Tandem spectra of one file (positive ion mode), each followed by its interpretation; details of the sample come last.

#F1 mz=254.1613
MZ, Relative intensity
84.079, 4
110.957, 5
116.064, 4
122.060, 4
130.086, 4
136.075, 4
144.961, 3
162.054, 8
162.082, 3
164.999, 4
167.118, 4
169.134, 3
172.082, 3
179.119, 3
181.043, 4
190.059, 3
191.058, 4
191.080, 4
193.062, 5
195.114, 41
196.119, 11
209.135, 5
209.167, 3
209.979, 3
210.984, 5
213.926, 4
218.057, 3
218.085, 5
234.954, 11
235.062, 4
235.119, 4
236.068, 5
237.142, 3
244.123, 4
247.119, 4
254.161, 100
The ion is C11H20N5O2+. A better scan would help confirm this. Retention time: 90 s.

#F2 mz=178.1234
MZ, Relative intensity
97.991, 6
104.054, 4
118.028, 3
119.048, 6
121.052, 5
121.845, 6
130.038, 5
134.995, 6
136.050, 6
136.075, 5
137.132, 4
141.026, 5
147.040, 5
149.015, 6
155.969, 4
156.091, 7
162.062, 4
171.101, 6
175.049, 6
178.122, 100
The ion is C11H16NO+. A better scan would help confirm this. Retention time: 93 s.

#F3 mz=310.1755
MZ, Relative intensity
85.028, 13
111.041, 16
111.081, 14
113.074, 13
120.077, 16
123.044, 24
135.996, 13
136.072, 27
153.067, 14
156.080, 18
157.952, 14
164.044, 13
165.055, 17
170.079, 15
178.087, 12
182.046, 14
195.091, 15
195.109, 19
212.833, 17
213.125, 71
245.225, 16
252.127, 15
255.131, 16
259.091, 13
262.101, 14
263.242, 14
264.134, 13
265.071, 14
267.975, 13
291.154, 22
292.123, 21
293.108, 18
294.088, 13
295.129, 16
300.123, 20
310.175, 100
Tentatively Pro-Pro-Pro, O=C(O)C1CCCN1C(=O)C1CCCN1C(=O)C1CCCN1 or a related isomer (C15H23N3O4, [M+H]+). A better scan would help confirm this. (p = 0.68). Retention time: 94 s.
Assigned peaks: 310.175 C15H24N3O4+ (precursor); 264.134 C13H18N3O3+ loss of C2H6O; 255.131 C12H19N2O4+ loss of C3H5N; 195.091 C13H11N2+ loss of C2H13NO4; 182.046 C8H8NO4+ loss of C7H16N2; 178.087 C10H12NO2+ loss of C5H12N2O2; 165.055 C9H9O3+ loss of C6H15N3O; 164.044 C7H6N3O2+ loss of C8H18O2; 156.080 C11H10N+ loss of C4H14N2O4; 153.067 C7H9N2O2+ loss of C8H15NO2; 136.072 C3H10N3O3+ loss of C12H14O; 123.044 C7H7O2+ loss of C8H17N3O2; 120.077 C3H10N3O2+ loss of C12H14O2; 111.081 C7H11O+ loss of C8H13N3O3; 85.028 C4H5O2+
Ranked candidates for C15H23N3O4 [M+H]+: Pro-Pro-Pro, O=C(O)C1CCCN1C(=O)C1CCCN1C(=O)C1CCCN1: 68%; not listed: 32%

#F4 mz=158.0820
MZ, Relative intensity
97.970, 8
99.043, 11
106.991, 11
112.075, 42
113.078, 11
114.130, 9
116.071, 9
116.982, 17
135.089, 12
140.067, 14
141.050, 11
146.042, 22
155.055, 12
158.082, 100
Tentatively N-acetylproline, CC(=O)N1CCCC1C(=O)O or a related isomer (C7H11NO3, [M+H]+). Retention time: 96 s.

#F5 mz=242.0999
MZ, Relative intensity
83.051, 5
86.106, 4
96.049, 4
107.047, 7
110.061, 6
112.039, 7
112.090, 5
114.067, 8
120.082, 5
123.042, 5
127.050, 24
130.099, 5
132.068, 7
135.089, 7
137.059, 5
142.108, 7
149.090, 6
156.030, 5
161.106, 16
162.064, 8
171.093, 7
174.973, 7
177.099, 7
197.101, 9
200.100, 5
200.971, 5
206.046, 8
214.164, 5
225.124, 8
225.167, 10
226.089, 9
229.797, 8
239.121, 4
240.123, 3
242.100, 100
Tentative composition C11H16NO5+. A better scan would help confirm this. Retention time: 98 s.

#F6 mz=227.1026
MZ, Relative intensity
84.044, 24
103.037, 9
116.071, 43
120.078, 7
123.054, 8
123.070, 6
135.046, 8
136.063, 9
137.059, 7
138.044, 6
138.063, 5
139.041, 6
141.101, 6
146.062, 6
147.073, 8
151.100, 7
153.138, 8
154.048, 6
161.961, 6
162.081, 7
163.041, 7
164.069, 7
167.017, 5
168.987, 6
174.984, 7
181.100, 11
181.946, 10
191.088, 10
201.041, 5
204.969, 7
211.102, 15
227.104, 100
Tentative composition C10H15N2O4+. Likely class: Carboxylic acids and derivatives. (p = 0.62). Retention time: 100 s.
Assigned peaks: 227.104 C10H15N2O4+ (precursor); 164.069 C9H10NO2+ loss of CH5NO2; 154.048 C7H8NO3+ loss of C3H7NO; 141.101 C7H13N2O+ loss of C3H2O3; 137.059 C8H9O2+ loss of C2H6N2O2; 135.046 C8H7O2+ loss of C2H8N2O2; 123.054 C6H7N2O+ loss of C4H8O3; 116.071 C5H10NO2+ loss of C5H5NO2; 84.044 C4H6NO+ loss of C6H9NO3

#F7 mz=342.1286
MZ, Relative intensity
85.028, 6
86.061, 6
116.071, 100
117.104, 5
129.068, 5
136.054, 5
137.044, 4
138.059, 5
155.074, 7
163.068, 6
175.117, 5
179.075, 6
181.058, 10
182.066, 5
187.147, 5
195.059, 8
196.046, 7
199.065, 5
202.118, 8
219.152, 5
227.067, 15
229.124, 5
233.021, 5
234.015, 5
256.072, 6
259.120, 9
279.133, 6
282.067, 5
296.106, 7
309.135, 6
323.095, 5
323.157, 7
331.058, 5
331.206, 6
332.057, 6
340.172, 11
Small ions: 116.071 C5H10NO2+, 86.061 C4H8NO+. Retention time: 100 s.

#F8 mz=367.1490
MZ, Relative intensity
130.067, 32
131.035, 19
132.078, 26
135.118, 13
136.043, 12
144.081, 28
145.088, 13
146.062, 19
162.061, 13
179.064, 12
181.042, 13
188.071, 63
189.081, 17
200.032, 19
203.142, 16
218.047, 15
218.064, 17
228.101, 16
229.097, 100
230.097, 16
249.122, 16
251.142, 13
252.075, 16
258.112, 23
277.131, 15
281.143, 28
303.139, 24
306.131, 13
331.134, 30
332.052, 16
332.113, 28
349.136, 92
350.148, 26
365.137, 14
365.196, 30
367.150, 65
Tentative composition C17H23N2O7+. (p = 0.59). Retention time: 107 s.
Assigned peaks: 367.150 C17H23N2O7+ (precursor); 349.136 C17H21N2O6+ loss of H2O; 332.113 C17H18NO6+ loss of H2O + NH3; 306.131 C16H20NO5+ loss of CH3NO2; 258.112 C15H16NO3+ loss of C2H7NO4; 249.122 C13H17N2O3+ loss of C4H6O4; 229.097 C13H13N2O2+ loss of C4H10O5; 228.101 C14H14NO2+ loss of C3H9NO5; 218.064 C8H12NO6+ loss of C9H11NO; 203.142 C14H19O+ loss of C3H4N2O6; 188.071 C11H10NO2+ loss of C6H13NO5; 146.062 C9H8NO+; 144.081 C10H10N+; 135.118 C10H15+; 131.035 C5H7O4+
Ranked candidates for C17H22N2O7 [M+H]+: N-(1-Deoxy-1-fructosyl)tryptophan, O=C(O)C(Cc1c[nH]c2ccccc12)NCC1(O)OC(CO)C(O)C1O: 16%; Cc1cc(C)c2c(CC(=O)NC3C(O)OC(CO)C(O)C3O)noc2c1: 10%; O=C(O)C(Cc1c[nH]c2ccccc12)NCC(=O)C(O)C(O)C(O)CO: 8%; not listed: 66%

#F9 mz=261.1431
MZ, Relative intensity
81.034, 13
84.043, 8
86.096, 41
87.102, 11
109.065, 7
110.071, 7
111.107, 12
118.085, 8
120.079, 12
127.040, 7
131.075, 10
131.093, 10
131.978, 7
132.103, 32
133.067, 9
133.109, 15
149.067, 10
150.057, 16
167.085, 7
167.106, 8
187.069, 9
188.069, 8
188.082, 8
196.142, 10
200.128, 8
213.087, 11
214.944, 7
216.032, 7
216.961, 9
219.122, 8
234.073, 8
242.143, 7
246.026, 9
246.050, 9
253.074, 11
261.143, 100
Tentatively gamma-Glutamylleucine, CC(C)CC(NC(=O)CCC(N)C(=O)O)C(=O)O or a related isomer (C11H20N2O5, [M+H]+). Likely class: Carboxylic acids and derivatives. A better scan would help confirm this. (p = 0.54). Retention time: 109 s.
Assigned peaks: 261.143 C11H21N2O5+ (precursor); 219.122 C10H19O5+ loss of CH2N2; 213.087 C9H13N2O4+ loss of C2H8O; 200.128 C10H18NO3+ loss of CH3NO2; 167.106 C10H15O2+ loss of CH6N2O3; 132.103 C6H14NO2+ loss of C5H7NO3; 127.040 C6H7O3+ loss of C5H14N2O2; 118.085 C5H12NO2+ loss of C6H9NO3; 109.065 C7H9O+ loss of C4H12N2O4; 86.096 C5H12N+ loss of C6H9NO5; 84.043 C4H6NO+ loss of C7H15NO4; 81.034 C5H5O+ loss of C6H16N2O4
Ranked candidates for C11H20N2O5 [M+H]+: gamma-Glutamylleucine, CC(C)CC(NC(=O)CCC(N)C(=O)O)C(=O)O: 17%; gamma-Glu-Ile, CCC(C)C(NC(=O)CCC(N)C(=O)O)C(=O)O: 16%; 2-[[(4S)-4-amino-4-carboxybutanoyl]amino]hexanoic acid, CCCCC(NC(=O)CCC(N)C(=O)O)C(=O)O: 3%; not listed: 64%

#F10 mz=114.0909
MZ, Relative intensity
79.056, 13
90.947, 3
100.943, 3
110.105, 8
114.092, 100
Tentative composition C6H12NO+. Retention time: 110 s.

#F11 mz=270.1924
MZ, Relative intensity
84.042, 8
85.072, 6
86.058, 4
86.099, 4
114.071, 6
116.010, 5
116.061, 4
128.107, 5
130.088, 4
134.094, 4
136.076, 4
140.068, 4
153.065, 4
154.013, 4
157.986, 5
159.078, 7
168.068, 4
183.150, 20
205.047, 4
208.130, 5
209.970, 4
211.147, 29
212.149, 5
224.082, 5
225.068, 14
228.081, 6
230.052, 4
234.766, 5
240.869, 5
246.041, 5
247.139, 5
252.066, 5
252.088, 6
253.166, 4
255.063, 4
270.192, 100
The ion is C12H24N5O2+. A better scan would help confirm this. Retention time: 110 s.

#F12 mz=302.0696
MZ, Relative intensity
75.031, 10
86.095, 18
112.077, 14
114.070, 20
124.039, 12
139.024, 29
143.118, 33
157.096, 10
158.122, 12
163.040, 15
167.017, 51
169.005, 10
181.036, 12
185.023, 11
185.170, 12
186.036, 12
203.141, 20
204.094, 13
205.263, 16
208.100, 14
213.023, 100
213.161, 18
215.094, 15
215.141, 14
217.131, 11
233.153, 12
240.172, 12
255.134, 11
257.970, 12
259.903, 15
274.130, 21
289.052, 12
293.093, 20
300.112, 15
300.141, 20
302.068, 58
Precursor loses H3PO4 to 204.094. Small ions: 112.077 C6H10NO+, 86.095 C5H12N+. Retention time: 111 s.

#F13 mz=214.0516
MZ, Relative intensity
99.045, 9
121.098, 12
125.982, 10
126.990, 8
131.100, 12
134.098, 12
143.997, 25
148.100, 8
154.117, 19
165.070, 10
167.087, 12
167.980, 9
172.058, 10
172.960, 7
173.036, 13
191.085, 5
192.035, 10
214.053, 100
The ion is C7H13NNaO3S+. This ion alone may not settle the call. Some main peaks are unassigned, so the spectrum may be mixed. Retention time: 111 s.

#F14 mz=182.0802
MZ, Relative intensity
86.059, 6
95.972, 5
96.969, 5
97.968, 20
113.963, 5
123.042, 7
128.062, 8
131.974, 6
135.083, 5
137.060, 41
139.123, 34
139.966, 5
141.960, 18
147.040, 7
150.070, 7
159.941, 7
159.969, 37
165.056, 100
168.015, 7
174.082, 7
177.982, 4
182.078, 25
Tentative composition C9H12NO3+. (p = 0.79). Retention time: 112 s.
Assigned peaks: 165.056 C9H9O3+ loss of NH3; 137.060 C8H9O2+ loss of CH3NO; 86.059 C4H8NO+ loss of C5H4O2

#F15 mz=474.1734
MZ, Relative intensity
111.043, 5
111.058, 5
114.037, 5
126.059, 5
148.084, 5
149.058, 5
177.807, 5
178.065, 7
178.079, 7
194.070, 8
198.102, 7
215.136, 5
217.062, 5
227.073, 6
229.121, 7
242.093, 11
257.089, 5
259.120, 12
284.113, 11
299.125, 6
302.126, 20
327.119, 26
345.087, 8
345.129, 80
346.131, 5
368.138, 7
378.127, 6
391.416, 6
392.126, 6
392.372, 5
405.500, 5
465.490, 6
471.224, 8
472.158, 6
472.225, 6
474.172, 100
[M+H]+ of C20H23N7O7; best candidate, uncertain: Folinic acid, Nc1nc(=O)c2c([nH]1)NCC(CNc1ccc(C(=O)NC(CCC(=O)O)C(=O)O)cc1)N2C=O. Likely class: Carboxylic acids and derivatives. A better scan would help confirm this. (p = 0.65). Retention time: 114 s.
Assigned peaks: 474.172 C20H24N7O7+ (precursor); 368.138 C18H18N5O4+ loss of C2H6N2O3; 345.129 C15H17N6O4+ loss of C5H7NO3; 257.089 C9H13N4O5+; 242.093 C13H12N3O2+; 217.062 C11H9N2O3+; 198.102 C12H12N3+; 194.070 C12H8N3+; 178.065 C13H8N+
Ranked candidates for C20H23N7O7 [M+H]+: Folinic acid, Nc1nc(=O)c2c([nH]1)NCC(CNc1ccc(C(=O)NC(CCC(=O)O)C(=O)O)cc1)N2C=O: 65%; CN1C(=O)c2nc(N)nc(=O)n2CC1CNc1ccc(C(=O)NC(CCC(=O)O)C(=O)O)cc1: 4%; 10-Formyltetrahydrofolate, Nc1nc2c(c(=O)[nH]1)NC(CN(C=O)c1ccc(C(=O)NC(CCC(=O)O)C(=O)O)cc1)CN2: 3%; not listed: 28%

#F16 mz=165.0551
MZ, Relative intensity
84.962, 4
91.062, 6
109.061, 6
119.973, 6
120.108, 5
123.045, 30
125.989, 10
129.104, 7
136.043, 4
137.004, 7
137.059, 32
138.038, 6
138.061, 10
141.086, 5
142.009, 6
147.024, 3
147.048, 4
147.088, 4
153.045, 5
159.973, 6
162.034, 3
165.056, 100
The ion is C9H9O3+. Retention time: 115 s.

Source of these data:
Sample origin: Mus musculus
Mass spectrometer: maXis
Preparation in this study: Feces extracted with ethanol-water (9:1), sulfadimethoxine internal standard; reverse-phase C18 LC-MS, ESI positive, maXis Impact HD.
Material: feces
Health: NASH, HCC
Treatment: normal chow diet
Method: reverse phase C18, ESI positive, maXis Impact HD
Strain: C57Bl/6
Antibiotics: none
Time: 6 months
Extract: ethanol-water (9:1)
Dataset: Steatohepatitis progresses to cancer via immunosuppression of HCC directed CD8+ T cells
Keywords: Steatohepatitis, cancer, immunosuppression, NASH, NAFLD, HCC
